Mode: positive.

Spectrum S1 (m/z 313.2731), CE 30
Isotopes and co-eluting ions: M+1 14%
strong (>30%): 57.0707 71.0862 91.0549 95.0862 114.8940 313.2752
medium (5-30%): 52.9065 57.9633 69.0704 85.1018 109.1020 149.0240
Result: Likely the lipid MG 16:0 (C19H38O4, [M+H-H2O]+). (p = 0.74). RT 38.7 min.
Fragment ions: 57.0707 = C4H9+ | 69.0704 = C5H9+ | 71.0862 = C5H11+ | 85.1018 = C6H13+ | 91.0549 = C7H7+ | 95.0862 = C7H11+ | 109.1020 = C8H13+ | 313.2752 = C19H37O3+ precursor

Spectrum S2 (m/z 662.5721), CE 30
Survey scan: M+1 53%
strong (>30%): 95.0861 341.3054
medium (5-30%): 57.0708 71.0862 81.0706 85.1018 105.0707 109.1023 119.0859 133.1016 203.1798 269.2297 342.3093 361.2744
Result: Best ion formula, uncertain: C41H76NO5+. RT 38.9 min.
Fragment ions: 57.0708 = C4H9+ | 71.0862 = C5H11+ | 81.0706 = C6H9+ | 85.1018 = C6H13+ | 95.0861 = C7H11+ | 105.0707 = C8H9+ | 109.1023 = C8H13+ | 119.0859 = C9H11+ | 133.1016 = C10H13+ | 203.1798 = C15H23+ | 341.3054 = C21H41O3+ | 361.2744 = C23H37O3+

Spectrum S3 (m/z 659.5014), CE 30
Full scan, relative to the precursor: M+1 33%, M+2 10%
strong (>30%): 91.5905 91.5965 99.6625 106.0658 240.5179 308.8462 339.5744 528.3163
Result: Composition C39H72KO5+; not identified further. Another ion of the same compound would help confirm this. Much of the strong signal is not assigned to this ion. RT 38.8 min.

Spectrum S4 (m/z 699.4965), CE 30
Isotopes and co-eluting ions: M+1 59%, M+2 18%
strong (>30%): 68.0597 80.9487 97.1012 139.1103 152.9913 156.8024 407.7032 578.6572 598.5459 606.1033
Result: Composition C41H72KO6+; not identified further. Another ion of the same compound would help confirm this. Much of the strong signal is not assigned to this ion. RT 38.9 min.

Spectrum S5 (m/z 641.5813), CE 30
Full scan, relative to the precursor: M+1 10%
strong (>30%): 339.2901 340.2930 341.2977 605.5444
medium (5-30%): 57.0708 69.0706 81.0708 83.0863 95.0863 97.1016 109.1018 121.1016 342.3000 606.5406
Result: No formula scored well. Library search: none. RT 38.9 min.

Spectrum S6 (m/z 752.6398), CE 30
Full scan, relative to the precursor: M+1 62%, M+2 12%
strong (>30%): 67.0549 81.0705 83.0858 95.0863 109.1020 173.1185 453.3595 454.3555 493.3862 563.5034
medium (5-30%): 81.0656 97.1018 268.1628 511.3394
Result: Best ion formula, uncertain: C45H86NO7+. RT 38.9 min.
Fragment ions: 67.0549 = C5H7+ | 81.0705 = C6H9+ | 83.0858 = C6H11+ | 95.0863 = C7H11+ | 97.1018 = C7H13+ | 109.1020 = C8H13+ | 173.1185 = C9H17O3+ | 453.3595 = C27H49O5+

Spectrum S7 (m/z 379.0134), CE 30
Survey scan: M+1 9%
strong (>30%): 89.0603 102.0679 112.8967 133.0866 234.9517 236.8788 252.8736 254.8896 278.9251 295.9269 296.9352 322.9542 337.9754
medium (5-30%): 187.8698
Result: Likely inorganic or metal-containing ion. (p = 0.80). RT 38.8 min.

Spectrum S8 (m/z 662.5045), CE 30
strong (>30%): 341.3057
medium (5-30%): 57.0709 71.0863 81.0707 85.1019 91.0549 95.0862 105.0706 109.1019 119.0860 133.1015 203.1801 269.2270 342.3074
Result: No formula scored well. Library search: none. The spectrum may be mixed. RT 38.9 min.

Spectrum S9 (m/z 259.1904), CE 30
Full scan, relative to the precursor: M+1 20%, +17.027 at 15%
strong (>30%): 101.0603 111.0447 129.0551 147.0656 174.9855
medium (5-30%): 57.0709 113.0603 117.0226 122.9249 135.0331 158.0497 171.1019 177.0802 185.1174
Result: Tentatively dibutyladipate, CCCCOC(=O)CCCCC(=O)OCCCC (C14H26O4, [M+H]+). Class: Fatty Acyls. (p = 0.54). RT 38.7 min.
Possible structures for C14H26O4 [M+H]+ (probability): dibutyladipate, CCCCOC(=O)CCCCC(=O)OCCCC (0.54) | Diisobutyl adipate, CC(C)COC(=O)CCCCC(=O)OCC(C)C (0.19) | not listed (0.27)
Fragment ions: 57.0709 = C4H9+ | 101.0603 = C5H9O2+ | 111.0447 = C6H7O2+ | 113.0603 = C6H9O2+ | 129.0551 = C6H9O3+ | 147.0656 = C6H11O4+ | 171.1019 = C9H15O3+ (loss of C5H12O) | 185.1174 = C10H17O3+ (loss of C4H10O)

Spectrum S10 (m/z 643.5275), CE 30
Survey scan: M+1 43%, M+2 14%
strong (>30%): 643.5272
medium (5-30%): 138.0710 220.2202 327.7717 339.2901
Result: Composition C39H72NaO5+; not identified further. Another ion of the same compound would help confirm this. RT 38.8 min.

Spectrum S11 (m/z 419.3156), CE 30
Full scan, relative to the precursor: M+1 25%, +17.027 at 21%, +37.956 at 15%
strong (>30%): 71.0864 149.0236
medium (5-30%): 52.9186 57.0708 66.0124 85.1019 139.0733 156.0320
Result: C26H43O4+; most likely C26H42O4 as [M+H]+. No structure assigned. Class: Benzene and substituted derivatives. (p = 0.97). RT 38.8 min.
Possible structures for C26H42O4 [M+H]+ (probability): Diisononyl phthalate, CC(C)CCCCCCOC(=O)c1ccccc1C(=O)OCCCCCCC(C)C (0.30) | Bis(3,5,5-trimethylhexyl) phthalate, CC(CCOC(=O)c1ccccc1C(=O)OCCC(C)CC(C)(C)C)CC(C)(C)C (0.05) | bis(2,4-dimethylheptyl) benzene-1,2-dicarboxylate, CCCC(C)CC(C)COC(=O)c1ccccc1C(=O)OCC(C)CC(C)CCC (0.03) | not listed (0.62)
Fragment ions: 57.0708 = C4H9+ | 71.0864 = C5H11+ | 85.1019 = C6H13+ | 149.0236 = C8H5O3+

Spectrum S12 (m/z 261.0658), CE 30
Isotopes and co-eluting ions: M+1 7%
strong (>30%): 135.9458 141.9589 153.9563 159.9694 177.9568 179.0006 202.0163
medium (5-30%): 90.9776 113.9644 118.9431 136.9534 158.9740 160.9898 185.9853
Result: Probably not a sample metabolite as such: iron adduct ion, FeC9H19NO4+. (p = 0.83). RT 38.7 min.

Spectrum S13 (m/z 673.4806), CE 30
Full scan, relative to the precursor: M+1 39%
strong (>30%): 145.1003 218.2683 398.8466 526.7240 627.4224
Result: Best ion formula, uncertain: C39H70KO6+. Another ion of the same compound would help confirm this. Much of the strong signal is not assigned to this ion. RT 38.7 min.

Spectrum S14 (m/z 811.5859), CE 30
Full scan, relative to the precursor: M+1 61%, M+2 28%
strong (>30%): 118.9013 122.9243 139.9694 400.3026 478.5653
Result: Best ion formula, uncertain: C48H84KO7+. Another ion of the same compound would help confirm this. Much of the strong signal is not assigned to this ion. RT 38.9 min.

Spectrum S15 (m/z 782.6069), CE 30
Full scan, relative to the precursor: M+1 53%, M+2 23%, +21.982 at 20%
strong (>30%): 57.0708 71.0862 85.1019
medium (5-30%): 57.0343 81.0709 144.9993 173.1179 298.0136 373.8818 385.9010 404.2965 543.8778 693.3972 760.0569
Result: No formula scored well. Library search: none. RT 38.7 min.

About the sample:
Organism listed for the study: Reticulitermes speratus
Mass spectrometer: Q Exactive
This injection: organism: Reticulitermes speratus; tissue: Soldier midgut content; isolate: SMC_MT552
